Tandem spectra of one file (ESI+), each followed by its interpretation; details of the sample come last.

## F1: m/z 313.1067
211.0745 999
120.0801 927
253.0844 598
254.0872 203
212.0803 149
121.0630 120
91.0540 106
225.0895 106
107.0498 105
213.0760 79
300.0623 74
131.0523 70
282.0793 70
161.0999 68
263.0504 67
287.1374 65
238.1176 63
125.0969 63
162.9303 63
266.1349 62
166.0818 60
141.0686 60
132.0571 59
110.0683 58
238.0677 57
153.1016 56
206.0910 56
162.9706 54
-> Small ions: 107.0498 C7H7O+, 91.0540 C7H7+. No confident formula. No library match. tR 4.1 min.

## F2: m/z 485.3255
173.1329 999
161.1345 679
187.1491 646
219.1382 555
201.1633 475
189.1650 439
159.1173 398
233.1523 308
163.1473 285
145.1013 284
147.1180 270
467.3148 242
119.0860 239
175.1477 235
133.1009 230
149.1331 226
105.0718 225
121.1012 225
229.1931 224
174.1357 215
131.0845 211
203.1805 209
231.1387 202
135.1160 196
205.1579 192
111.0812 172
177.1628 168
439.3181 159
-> Likely formula C30H44O5 ([M+H]+, ion C30H45O5+). Class: Prenol lipids. Confidence 0.81. tR 5.0 min.
Fragment ions: 467.3148 C30H43O4+ (loss of H2O) | 231.1387 C15H19O2+ | 219.1382 C14H19O2+ | 205.1579 C14H21O+ | 201.1633 C15H21+ | 187.1491 C14H19+ | 175.1477 C13H19+ | 173.1329 C13H17+ | 163.1473 C12H19+ | 159.1173 C12H15+ | 149.1331 C11H17+ | 145.1013 C11H13+ | 135.1160 C10H15+ | 133.1009 C10H13+ | 121.1012 C9H13+ | 119.0860 C9H11+ | 111.0812 C7H11O+

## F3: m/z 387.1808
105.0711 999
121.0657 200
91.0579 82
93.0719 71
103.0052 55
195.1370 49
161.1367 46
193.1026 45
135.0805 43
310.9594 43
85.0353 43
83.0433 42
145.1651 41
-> Best ion formula, uncertain: C22H27O6+. tR 5.2 min.

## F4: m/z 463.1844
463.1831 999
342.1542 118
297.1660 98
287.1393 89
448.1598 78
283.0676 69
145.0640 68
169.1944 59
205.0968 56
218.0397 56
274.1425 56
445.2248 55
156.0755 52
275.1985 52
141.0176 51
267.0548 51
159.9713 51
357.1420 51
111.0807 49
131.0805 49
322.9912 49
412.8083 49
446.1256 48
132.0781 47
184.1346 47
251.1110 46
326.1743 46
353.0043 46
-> Composition C24H28N2NaO6+; not identified further. This ion alone may not settle the call. tR 4.0 min.

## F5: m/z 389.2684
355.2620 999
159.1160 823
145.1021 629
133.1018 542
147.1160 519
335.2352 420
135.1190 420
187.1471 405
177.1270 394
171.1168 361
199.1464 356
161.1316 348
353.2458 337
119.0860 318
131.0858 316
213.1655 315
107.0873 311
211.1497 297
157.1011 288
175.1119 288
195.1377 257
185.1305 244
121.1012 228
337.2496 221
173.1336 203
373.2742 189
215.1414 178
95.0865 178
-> Composition C24H37O4+; not identified further. Class: Steroids and steroid derivatives. A better scan would help confirm this. Confidence 0.98. tR 5.0 min.
Fragment ions: 195.1377 C12H19O2+ | 177.1270 C12H17O+ | 175.1119 C12H15O+ | 171.1168 C13H15+ | 161.1316 C12H17+ | 159.1160 C12H15+ | 157.1011 C12H13+ | 147.1160 C11H15+ | 145.1021 C11H13+ | 133.1018 C10H13+ | 131.0858 C10H11+ | 121.1012 C9H13+ | 119.0860 C9H11+ | 95.0865 C7H11+

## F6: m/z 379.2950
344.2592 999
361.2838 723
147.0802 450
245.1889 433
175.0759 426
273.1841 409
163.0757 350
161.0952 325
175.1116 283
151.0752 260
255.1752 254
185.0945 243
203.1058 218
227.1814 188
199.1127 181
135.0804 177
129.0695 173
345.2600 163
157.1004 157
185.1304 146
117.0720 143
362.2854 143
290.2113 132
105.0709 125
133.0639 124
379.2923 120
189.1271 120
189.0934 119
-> Best ion formula, uncertain: C22H39N2O3+. Confidence 0.54. tR 4.8 min.
Fragment ions: 379.2923 precursor | 361.2838 C22H37N2O2+ (loss of H2O) | 344.2592 C22H34NO2+ (loss of H2O + NH3) | 290.2113 C18H28NO2+ (loss of C4H11NO) | 203.1058 C13H15O2+ | 199.1127 C14H15O+ | 189.1271 C13H17O+ | 175.1116 C12H15O+ | 175.0759 C11H11O2+ | 163.0757 C10H11O2+ | 161.0952 C11H13O+ | 157.1004 C12H13+ | 151.0752 C9H11O2+ | 147.0802 C10H11O+ | 135.0804 C9H11O+ | 133.0639 C9H9O+ | 129.0695 C10H9+ | 105.0709 C8H9+

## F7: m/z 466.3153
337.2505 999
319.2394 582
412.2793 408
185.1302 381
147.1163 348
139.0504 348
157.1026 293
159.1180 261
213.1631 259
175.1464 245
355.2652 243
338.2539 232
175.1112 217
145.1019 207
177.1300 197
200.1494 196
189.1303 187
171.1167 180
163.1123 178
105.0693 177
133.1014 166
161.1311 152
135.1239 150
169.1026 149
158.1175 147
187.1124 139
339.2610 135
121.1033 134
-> Composition C26H44NO6+; not identified further. tR 4.4 min.

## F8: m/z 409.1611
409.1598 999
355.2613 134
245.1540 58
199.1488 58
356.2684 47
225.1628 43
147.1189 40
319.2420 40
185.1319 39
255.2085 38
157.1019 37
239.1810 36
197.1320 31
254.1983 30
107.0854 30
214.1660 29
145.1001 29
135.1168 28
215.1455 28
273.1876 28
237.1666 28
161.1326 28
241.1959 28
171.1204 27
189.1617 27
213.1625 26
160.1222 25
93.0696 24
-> Small ions: 161.1326 C12H17+, 135.1168 C10H15+, 107.0854 C8H11+, 93.0696 C7H9+. No confident formula. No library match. tR 5.2 min.

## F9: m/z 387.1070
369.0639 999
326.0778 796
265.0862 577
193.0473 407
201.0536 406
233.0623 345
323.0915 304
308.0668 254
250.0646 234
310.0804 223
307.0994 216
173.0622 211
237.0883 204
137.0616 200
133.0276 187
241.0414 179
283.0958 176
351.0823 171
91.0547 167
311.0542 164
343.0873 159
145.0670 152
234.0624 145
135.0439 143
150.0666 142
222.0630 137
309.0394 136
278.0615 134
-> Composition C20H19O8+; not identified further. tR 4.1 min.

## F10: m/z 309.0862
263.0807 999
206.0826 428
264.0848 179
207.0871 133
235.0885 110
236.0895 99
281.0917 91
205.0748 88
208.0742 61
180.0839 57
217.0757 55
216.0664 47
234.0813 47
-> Likely formula C17H12N2O4 ([M+H]+, ion C17H13N2O4+). A better scan would help confirm this. Confidence 0.87. tR 4.1 min.
Candidates for C17H12N2O4 [M+H]+, with the chance of each: Flazin, O=C(O)c1cc2c([nH]c3ccccc32)c(-c2ccc(CO)o2)n1: 0.38 | Chaetominedione, O=c1[nH]c(O)c2cc3ccccc3nc2c1-c1ccc(CO)o1: 0.07 | something else: 0.55
Fragment ions: 281.0917 C16H13N2O3+ (loss of CO) | 263.0807 C16H11N2O2+ (loss of CH2O2) | 217.0757 C15H9N2+ (loss of C2H4O4) | 216.0664 C12H10NO3+ (loss of C5H3NO)

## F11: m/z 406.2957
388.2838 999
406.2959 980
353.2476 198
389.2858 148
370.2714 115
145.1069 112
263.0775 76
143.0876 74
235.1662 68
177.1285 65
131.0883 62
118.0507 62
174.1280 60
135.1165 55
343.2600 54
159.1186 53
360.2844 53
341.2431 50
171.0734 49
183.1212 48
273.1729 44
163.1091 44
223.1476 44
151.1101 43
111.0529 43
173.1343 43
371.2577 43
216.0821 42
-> Likely formula C24H39NO4 ([M+H]+, ion C24H40NO4+). Confidence 0.76. tR 4.1 min.
Fragment ions: 406.2959 precursor | 388.2838 C24H38NO3+ (loss of H2O) | 371.2577 C24H35O3+ (loss of H2O + NH3) | 353.2476 C24H33O2+ (loss of 2 H2O + NH3) | 223.1476 C17H19+ | 174.1280 C12H16N+ | 135.1165 C10H15+ | 118.0507 C4H8NO3+

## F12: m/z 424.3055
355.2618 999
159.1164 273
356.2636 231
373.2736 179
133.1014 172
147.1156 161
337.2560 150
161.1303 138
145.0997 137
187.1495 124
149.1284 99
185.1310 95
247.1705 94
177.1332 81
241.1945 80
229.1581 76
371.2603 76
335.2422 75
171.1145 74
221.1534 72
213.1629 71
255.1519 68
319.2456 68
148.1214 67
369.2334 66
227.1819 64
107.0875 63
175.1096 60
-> Composition C24H42NO5+; not identified further. A better scan would help confirm this. tR 5.0 min.

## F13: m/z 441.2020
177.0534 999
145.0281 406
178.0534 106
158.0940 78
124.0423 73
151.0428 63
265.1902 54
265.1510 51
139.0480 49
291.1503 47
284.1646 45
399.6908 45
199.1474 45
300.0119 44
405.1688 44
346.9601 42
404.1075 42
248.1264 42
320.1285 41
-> Composition C24H29N2O6+; not identified further. tR 4.0 min.

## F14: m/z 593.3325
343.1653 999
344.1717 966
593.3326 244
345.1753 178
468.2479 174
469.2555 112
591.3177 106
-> Likely formula C33H44N4O6 ([M+H]+, ion C33H45N4O6+). Class: Tetrapyrroles and derivatives. Confidence 0.88. tR 4.1 min.
Candidates for C33H44N4O6 [M+H]+, with the chance of each: CCC1=C(C)C(=O)NC1CC1=NC(=Cc2[nH]c(CC3NC(=O)C(CC)C3C)c(C)c2CCC(=O)O)C(CCC(=O)O)=C1C (in silico): 0.12 | CCC=C(C)C(Cc1[nH]c(C=C2N=C(CC3NC(=O)C(C)=C3CC)C(C)=C2CCC(=O)O)c(CCC(=O)O)c1C)NC=O: 0.04 | something else: 0.84
Fragment ions: 593.3326 precursor | 469.2555 C26H35N3O5+• | 468.2479 C26H34N3O5+ | 343.1653 C19H23N2O4+

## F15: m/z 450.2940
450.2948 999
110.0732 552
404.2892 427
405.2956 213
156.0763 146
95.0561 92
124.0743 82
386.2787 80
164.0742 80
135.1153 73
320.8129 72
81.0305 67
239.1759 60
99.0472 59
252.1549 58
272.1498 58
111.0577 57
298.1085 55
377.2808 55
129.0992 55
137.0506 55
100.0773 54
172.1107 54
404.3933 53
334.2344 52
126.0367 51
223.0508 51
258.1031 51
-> Likely formula C24H39N3O5 ([M+H]+, ion C24H40N3O5+). A better scan would help confirm this. Confidence 0.71. tR 4.2 min.
Fragment ions: 450.2948 precursor | 404.2892 C23H38N3O3+ (loss of CH2O2) | 386.2787 C23H36N3O2+ (loss of CH2O2 + H2O) | 377.2808 C22H37N2O3+ (loss of C2H3NO2) | 334.2344 C15H32N3O5+ | 272.1498 C13H22NO5+ | 252.1549 C9H22N3O5+ | 239.1759 C13H23N2O2+ | 223.0508 C13H7N2O2+ | 156.0763 C6H10N3O2+

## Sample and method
Organism: Mus musculus
MS platform: impact
Extract: methanol-water (1:1)
Health: healthy
Material: caecum tissue
Method: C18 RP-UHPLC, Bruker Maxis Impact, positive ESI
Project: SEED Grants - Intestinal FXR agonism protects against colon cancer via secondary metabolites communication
